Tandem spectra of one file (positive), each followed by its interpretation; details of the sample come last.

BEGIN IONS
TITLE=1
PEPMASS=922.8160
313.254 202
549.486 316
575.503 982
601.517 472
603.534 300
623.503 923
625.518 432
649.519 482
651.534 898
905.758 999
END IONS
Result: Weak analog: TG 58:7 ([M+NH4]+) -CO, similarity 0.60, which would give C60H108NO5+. Retention time: 10.2 min.

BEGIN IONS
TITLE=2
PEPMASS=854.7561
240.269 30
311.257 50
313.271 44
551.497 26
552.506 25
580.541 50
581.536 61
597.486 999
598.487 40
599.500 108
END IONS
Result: Best ion formula, uncertain: C55H100NO5+. Confidence 0.70. Retention time: 10.5 min.
Assigned peaks: m/z 311.257 C19H35O3+ | m/z 313.271 C19H37O3+ | m/z 597.486 C39H65O4+ | m/z 599.500 C39H67O4+

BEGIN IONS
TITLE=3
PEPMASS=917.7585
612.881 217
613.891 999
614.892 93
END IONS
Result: Best ion formula, uncertain: C58H102NaO6+. This ion alone may not settle the call. Some main peaks are unassigned, so the spectrum may be mixed. Retention time: 10.5 min.

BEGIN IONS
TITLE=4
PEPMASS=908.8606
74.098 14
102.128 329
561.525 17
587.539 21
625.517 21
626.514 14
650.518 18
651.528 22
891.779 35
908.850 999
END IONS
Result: Best ion formula, uncertain: C57H114NO6+. Confidence 0.64. Retention time: 10.6 min.

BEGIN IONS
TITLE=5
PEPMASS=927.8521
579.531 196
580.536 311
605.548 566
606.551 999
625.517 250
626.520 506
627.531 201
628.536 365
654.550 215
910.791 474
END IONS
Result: Best ion formula, uncertain: C59H111N2O5+. This ion alone may not settle the call. Retention time: 10.6 min.

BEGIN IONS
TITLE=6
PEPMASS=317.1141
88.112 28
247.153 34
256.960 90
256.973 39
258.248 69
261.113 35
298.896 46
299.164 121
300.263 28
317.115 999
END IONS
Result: Best ion formula, uncertain: C16H22KO4+. This ion alone may not settle the call. Retention time: 11.3 min.

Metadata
Sample origin: Mus musculus
This injection: genotype: RAGE knockout; treatment: adipocyte conditioned medium, palmitate + oleate; material: macrophages; method: QTOF positive mode
Study: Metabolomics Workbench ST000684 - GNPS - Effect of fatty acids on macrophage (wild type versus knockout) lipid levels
